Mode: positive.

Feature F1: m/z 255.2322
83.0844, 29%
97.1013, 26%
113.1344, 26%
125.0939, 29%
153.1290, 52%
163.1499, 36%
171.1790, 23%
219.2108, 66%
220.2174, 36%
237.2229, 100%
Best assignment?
The ion is C16H31O2+. Some main peaks are unassigned, so the spectrum may be mixed. tR 7.0 min.

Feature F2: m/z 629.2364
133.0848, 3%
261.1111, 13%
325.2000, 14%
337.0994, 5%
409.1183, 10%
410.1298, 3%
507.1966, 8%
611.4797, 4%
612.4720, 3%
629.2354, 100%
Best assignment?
Unknown. tR 6.9 min.

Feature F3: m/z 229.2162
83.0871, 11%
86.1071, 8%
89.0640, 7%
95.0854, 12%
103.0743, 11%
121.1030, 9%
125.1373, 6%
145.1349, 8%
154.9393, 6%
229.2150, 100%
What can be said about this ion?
The ion is C14H29O2+. tR 6.9 min.

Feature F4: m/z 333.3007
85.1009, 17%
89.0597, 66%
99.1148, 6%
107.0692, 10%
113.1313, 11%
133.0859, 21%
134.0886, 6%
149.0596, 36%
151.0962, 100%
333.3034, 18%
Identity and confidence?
[M+H]+ of C19H40O4; a weak lead is 2-[2-(2-tridecoxyethoxy)ethoxy]ethanol, CCCCCCCCCCCCCOCCOCCOCCO or something close to it. (p = 0.51). tR 6.8 min.
Possible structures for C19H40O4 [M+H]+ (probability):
- 2-[2-(2-tridecoxyethoxy)ethoxy]ethanol, CCCCCCCCCCCCCOCCOCCOCCO, p=41%
- other, p=59%
Peak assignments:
- 85.1009 = C6H13+
- 107.0692 = C4H11O3+
- 151.0962 = C6H15O4+
- 333.3034 = C19H41O4+ precursor

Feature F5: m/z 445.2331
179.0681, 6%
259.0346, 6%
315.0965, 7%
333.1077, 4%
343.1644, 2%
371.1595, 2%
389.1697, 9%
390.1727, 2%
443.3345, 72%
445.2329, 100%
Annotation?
Ion formula probably C20H39NaO7P+. tR 6.6 min.

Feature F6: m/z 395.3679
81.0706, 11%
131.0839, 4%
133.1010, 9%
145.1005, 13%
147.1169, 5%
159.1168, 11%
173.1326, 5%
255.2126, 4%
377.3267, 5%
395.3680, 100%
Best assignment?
Ion formula probably C29H47+. Class: Steroids and steroid derivatives. (p = 0.88). tR 7.0 min.
Possible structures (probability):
- Ikshusterol, CCC(CCC(C)C1CCC2C3C(O)C=C4CC(O)CCC4(C)C3CCC12C)C(C)C as [M+H-2H2O]+, p=19%
- Stigmast-4-ene-3,6-diol, CCC(CCC(C)C1CCC2C3CC(O)C4=CC(O)CCC4(C)C3CCC12C)C(C)C as [M+H-2H2O]+, p=4%
- CCC(CCC(C)C1CCC2C3C=CC4=CC=CCC4(C)C3CCC12C)C(C)C as [M+H]+, p=4%
- other, p=73%
Peak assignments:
- 81.0706 = C6H9+
- 133.1010 = C10H13+
- 145.1005 = C11H13+
- 147.1169 = C11H15+
- 159.1168 = C12H15+
- 173.1326 = C13H17+
- 395.3680 = C29H47+ precursor

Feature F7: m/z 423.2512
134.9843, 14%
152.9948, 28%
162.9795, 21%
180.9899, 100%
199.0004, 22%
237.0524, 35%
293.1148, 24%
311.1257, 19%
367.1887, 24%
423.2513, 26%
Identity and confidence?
[M+H]+ of C20H39O7P, probably dibutyl 2-dibutoxyphosphorylbutanedioate, CCCCOC(=O)CC(C(=O)OCCCC)P(=O)(OCCCC)OCCCC. (p = 0.76). tR 6.6 min.
Possible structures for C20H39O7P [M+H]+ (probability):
- dibutyl 2-dibutoxyphosphorylbutanedioate, CCCCOC(=O)CC(C(=O)OCCCC)P(=O)(OCCCC)OCCCC, p=76%
- other, p=24%
Peak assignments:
- 134.9843 = C3H4O4P+
- 152.9948 = C3H6O5P+
- 162.9795 = C4H4O5P+
- 180.9899 = C4H6O6P+
- 199.0004 = C4H8O7P+
- 237.0524 = C8H14O6P+
- 293.1148 = C12H22O6P+
- 311.1257 = C12H24O7P+
- 367.1887 = C16H32O7P+ loss of C4H8
- 423.2513 = C20H40O7P+ precursor

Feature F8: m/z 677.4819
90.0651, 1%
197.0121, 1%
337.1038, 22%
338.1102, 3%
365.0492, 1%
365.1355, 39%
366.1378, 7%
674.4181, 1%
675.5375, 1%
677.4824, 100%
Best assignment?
Ion formula probably C34H70NaO11+. This ion alone may not settle the call. tR 6.9 min.

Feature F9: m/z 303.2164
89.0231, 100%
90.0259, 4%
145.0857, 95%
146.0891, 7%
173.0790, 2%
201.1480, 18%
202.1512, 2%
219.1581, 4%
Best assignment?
[M+H]+ of C16H30O5, probably dibutyl 2-butoxybutanedioate, CCCCOC(=O)CC(OCCCC)C(=O)OCCCC. (p = 0.72). tR 6.6 min.
Possible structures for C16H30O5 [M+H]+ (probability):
- dibutyl 2-butoxybutanedioate, CCCCOC(=O)CC(OCCCC)C(=O)OCCCC, p=72%
- bis(2-methylpropyl) 2-(2-methylpropoxy)butanedioate, CC(C)COC(=O)CC(OCC(C)C)C(=O)OCC(C)C, p=3%
- other, p=25%
Peak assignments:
- 89.0231 = C3H5O3+
- 145.0857 = C7H13O3+
- 201.1480 = C11H21O3+

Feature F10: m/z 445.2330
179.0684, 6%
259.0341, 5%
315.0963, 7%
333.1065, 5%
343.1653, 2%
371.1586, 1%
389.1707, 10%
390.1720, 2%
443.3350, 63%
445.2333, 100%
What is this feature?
Ion formula probably C20H39NaO7P+. tR 6.6 min.

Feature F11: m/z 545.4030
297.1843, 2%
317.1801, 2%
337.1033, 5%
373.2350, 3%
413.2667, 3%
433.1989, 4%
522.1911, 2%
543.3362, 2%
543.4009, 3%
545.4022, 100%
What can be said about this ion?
No annotation. tR 6.9 min.

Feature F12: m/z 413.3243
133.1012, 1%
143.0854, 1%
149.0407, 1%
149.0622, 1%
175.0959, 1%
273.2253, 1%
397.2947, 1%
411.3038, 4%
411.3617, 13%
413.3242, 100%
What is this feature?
By mass alone: 143.0854 C11H11+, 133.1012 C10H13+. tR 7.0 min.

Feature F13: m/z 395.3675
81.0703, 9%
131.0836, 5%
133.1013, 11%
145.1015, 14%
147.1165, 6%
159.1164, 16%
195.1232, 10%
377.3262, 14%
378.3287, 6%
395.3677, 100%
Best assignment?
Ion formula probably C29H47+. A better scan would help confirm this. (p = 0.81). tR 6.9 min.
Possible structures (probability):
- Ikshusterol, CCC(CCC(C)C1CCC2C3C(O)C=C4CC(O)CCC4(C)C3CCC12C)C(C)C as [M+H-2H2O]+, p=11%
- CCC(CCC(C)C1CCC2C3C=CC4=CC=CCC4(C)C3CCC12C)C(C)C as [M+H]+, p=8%
- CC=C(CCC(C)C1CCC2C3CC=C4C=CCCC4(C)C3CCC12C)C(C)C as [M+H]+, p=5%
- other, p=76%
Peak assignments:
- 81.0703 = C6H9+
- 133.1013 = C10H13+
- 145.1015 = C11H13+
- 147.1165 = C11H15+
- 159.1164 = C12H15+
- 395.3677 = C29H47+ precursor

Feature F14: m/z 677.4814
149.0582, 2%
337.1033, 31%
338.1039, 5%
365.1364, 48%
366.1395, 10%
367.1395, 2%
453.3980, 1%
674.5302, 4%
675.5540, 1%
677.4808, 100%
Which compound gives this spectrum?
Ion formula probably C34H70NaO11+. This ion alone may not settle the call. tR 6.9 min.

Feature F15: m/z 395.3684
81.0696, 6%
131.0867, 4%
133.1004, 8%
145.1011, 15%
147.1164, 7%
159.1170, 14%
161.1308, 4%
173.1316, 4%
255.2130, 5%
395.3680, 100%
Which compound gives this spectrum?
Ion formula probably C29H47+. (p = 0.88). tR 7.0 min.
Possible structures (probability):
- Ikshusterol, CCC(CCC(C)C1CCC2C3C(O)C=C4CC(O)CCC4(C)C3CCC12C)C(C)C as [M+H-2H2O]+, p=19%
- Stigmast-4-ene-3,6-diol, CCC(CCC(C)C1CCC2C3CC(O)C4=CC(O)CCC4(C)C3CCC12C)C(C)C as [M+H-2H2O]+, p=4%
- CCC(CCC(C)C1CCC2C3C=CC4=CC=CCC4(C)C3CCC12C)C(C)C as [M+H]+, p=4%
- other, p=73%
Peak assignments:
- 81.0696 = C6H9+
- 133.1004 = C10H13+
- 145.1011 = C11H13+
- 147.1164 = C11H15+
- 159.1170 = C12H15+
- 173.1316 = C13H17+
- 395.3680 = C29H47+ precursor

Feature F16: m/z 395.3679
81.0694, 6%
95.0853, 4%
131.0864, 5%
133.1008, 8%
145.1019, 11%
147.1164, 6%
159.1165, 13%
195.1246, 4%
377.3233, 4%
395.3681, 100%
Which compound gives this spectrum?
Ion formula probably C29H47+. (p = 0.88). tR 6.9 min.
Possible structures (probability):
- Ikshusterol, CCC(CCC(C)C1CCC2C3C(O)C=C4CC(O)CCC4(C)C3CCC12C)C(C)C as [M+H-2H2O]+, p=19%
- Stigmast-4-ene-3,6-diol, CCC(CCC(C)C1CCC2C3CC(O)C4=CC(O)CCC4(C)C3CCC12C)C(C)C as [M+H-2H2O]+, p=4%
- CCC(CCC(C)C1CCC2C3C=CC4=CC=CCC4(C)C3CCC12C)C(C)C as [M+H]+, p=4%
- other, p=73%
Peak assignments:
- 81.0694 = C6H9+
- 95.0853 = C7H11+
- 131.0864 = C10H11+
- 133.1008 = C10H13+
- 145.1019 = C11H13+
- 147.1164 = C11H15+
- 159.1165 = C12H15+
- 395.3681 = C29H47+ precursor

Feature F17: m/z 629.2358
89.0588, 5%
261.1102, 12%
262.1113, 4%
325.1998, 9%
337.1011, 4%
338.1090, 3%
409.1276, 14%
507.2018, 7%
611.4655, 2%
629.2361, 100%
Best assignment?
Ion formula probably C34H38NaO10+. (p = 0.65). tR 6.9 min.
Peak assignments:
- 261.1102 = C13H18NaO4+
- 338.1090 = C27H14+•
- 507.2018 = C29H31O8+
- 629.2361 = C34H38NaO10+ precursor

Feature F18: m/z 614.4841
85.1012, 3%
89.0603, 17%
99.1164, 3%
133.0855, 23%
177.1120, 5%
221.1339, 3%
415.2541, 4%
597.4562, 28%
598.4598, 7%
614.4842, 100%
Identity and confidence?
[M+NH4]+ of C31H64O10; a weak lead is CCCCCCCCCCCCCOCCOCCOCCOCCOCCOCCOCCOCCOCCO or something close to it. (p = 0.51). tR 6.5 min.
Possible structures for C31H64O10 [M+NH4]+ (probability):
- CCCCCCCCCCCCCOCCOCCOCCOCCOCCOCCOCCOCCOCCO, p=37%
- CC(C)CCCCCCCCCCOCCOCCOCCOCCOCCOCCOCCOCCOCCO, p=6%
- CCCCCCCCCCC(C)COCCOCCOCCOCCOCCOCCOCCOCCOCCO, p=4%
- other, p=53%
Peak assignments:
- 85.1012 = C6H13+
- 89.0603 = C4H9O2+
- 99.1164 = C7H15+
- 133.0855 = C6H13O3+
- 177.1120 = C8H17O4+
- 415.2541 = C18H39O10+
- 597.4562 = C31H65O10+ loss of NH3
- 614.4842 = C31H68NO10+ precursor

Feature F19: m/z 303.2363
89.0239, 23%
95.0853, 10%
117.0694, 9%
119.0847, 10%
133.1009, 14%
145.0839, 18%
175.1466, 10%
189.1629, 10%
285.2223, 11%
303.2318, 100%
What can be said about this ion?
By mass alone: 95.0853 C7H11+, 89.0239 C3H5O3+. tR 6.8 min.

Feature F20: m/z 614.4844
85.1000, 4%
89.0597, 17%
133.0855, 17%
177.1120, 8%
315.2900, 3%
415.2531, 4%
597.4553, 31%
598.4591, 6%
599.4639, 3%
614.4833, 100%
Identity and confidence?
[M+NH4]+ of C31H64O10; a weak lead is CCCCCCCCCCCCCOCCOCCOCCOCCOCCOCCOCCOCCOCCO or something close to it. (p = 0.51). tR 6.7 min.
Possible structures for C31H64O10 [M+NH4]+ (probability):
- CCCCCCCCCCCCCOCCOCCOCCOCCOCCOCCOCCOCCOCCO, p=37%
- CC(C)CCCCCCCCCCOCCOCCOCCOCCOCCOCCOCCOCCOCCO, p=6%
- CCCCCCCCCCC(C)COCCOCCOCCOCCOCCOCCOCCOCCOCCO, p=4%
- other, p=53%
Peak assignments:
- 89.0597 = C4H9O2+
- 133.0855 = C6H13O3+
- 177.1120 = C8H17O4+
- 315.2900 = C19H39O3+
- 415.2531 = C18H39O10+
- 597.4553 = C31H65O10+ loss of NH3
- 614.4833 = C31H68NO10+ precursor

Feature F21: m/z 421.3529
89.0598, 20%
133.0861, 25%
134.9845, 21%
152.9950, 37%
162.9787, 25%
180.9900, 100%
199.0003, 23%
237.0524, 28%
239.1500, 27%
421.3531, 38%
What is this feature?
Likely formula C23H48O6 ([M+H]+, ion C23H49O6+). Some main peaks are unassigned, so the spectrum may be mixed. tR 6.7 min.

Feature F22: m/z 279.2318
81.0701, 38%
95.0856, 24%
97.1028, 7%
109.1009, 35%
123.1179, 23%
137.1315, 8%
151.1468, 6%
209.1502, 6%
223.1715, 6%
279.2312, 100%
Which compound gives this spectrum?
The ion is C18H31O2+. A better scan would help confirm this. (p = 0.95). tR 6.8 min.
Peak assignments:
- 81.0701 = C6H9+
- 95.0856 = C7H11+
- 109.1009 = C8H13+
- 137.1315 = C10H17+
- 279.2312 = C18H31O2+ precursor

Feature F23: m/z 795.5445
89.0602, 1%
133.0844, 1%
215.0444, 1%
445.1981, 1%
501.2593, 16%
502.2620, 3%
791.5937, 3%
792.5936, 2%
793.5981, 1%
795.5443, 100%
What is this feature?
Ion formula probably C39H80NaO14+. This ion alone may not settle the call. tR 6.6 min.

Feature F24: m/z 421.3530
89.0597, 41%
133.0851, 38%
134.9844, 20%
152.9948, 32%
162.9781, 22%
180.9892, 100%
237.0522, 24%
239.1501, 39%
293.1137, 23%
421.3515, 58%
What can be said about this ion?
Likely formula C23H48O6 ([M+H]+, ion C23H49O6+). Some main peaks are unassigned, so the spectrum may be mixed. tR 6.7 min.

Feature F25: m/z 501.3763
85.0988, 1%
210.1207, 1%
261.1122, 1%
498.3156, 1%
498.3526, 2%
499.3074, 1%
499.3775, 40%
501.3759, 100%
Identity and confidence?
Ion formula probably C26H54NaO7+. This ion alone may not settle the call. tR 7.0 min.

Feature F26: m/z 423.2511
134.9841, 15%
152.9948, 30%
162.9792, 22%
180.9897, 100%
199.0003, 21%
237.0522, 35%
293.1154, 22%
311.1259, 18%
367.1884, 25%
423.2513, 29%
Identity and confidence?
[M+H]+ of C20H39O7P, probably dibutyl 2-dibutoxyphosphorylbutanedioate, CCCCOC(=O)CC(C(=O)OCCCC)P(=O)(OCCCC)OCCCC. (p = 0.76). tR 6.6 min.
Possible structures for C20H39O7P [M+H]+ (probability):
- dibutyl 2-dibutoxyphosphorylbutanedioate, CCCCOC(=O)CC(C(=O)OCCCC)P(=O)(OCCCC)OCCCC, p=76%
- other, p=24%
Peak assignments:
- 134.9841 = C3H4O4P+
- 152.9948 = C3H6O5P+
- 162.9792 = C4H4O5P+
- 180.9897 = C4H6O6P+
- 199.0003 = C4H8O7P+
- 237.0522 = C8H14O6P+
- 293.1154 = C12H22O6P+
- 311.1259 = C12H24O7P+
- 367.1884 = C16H32O7P+ loss of C4H8
- 423.2513 = C20H40O7P+ precursor

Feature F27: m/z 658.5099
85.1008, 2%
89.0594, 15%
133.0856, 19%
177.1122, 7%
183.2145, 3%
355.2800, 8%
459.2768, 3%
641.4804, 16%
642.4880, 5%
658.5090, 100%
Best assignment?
[M+NH4]+ of C33H68O11; a weak lead is C13-Alcohol-10-ethoxylate, CCCCCCCCCCCCCOCCOCCOCCOCCOCCOCCOCCOCCOCCOCCO or something close to it. Class: Organooxygen compounds. (p = 0.52). tR 6.7 min.
Possible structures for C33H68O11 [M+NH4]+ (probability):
- C13-Alcohol-10-ethoxylate, CCCCCCCCCCCCCOCCOCCOCCOCCOCCOCCOCCOCCOCCOCCO, p=40%
- CC(C)CCCCCCCCCCOCCOCCOCCOCCOCCOCCOCCOCCOCCOCCO, p=7%
- other, p=53%
Peak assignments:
- 85.1008 = C6H13+
- 89.0594 = C4H9O2+
- 133.0856 = C6H13O3+
- 177.1122 = C8H17O4+
- 641.4804 = C33H69O11+ loss of NH3
- 658.5090 = C33H72NO11+ precursor

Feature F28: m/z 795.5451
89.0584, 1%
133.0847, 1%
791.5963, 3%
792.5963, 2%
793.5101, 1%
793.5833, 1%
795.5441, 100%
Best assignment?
Ion formula probably C39H80NaO14+. This ion alone may not settle the call. tR 6.5 min.

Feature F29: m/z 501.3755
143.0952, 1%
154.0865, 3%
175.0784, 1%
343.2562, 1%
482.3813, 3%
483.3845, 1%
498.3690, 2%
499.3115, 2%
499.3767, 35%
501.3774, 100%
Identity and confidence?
Ion formula probably C26H54NaO7+. This ion alone may not settle the call. tR 7.0 min.

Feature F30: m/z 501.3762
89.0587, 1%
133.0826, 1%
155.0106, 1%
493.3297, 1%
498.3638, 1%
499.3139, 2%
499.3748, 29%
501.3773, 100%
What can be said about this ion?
Ion formula probably C26H54NaO7+. This ion alone may not settle the call. tR 7.0 min.

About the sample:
Organism or sample type: Homo sapiens
Mass spectrometer: maXis
Study design: Stool samples from people who do or do not consume fermented foods were analysed by untargeted LC-MS/MS to find metabolites linked to fermented food consumption. Samples come from a 4-week longitudinal cohort.
Material: feces
Dataset: Danone fermentation study
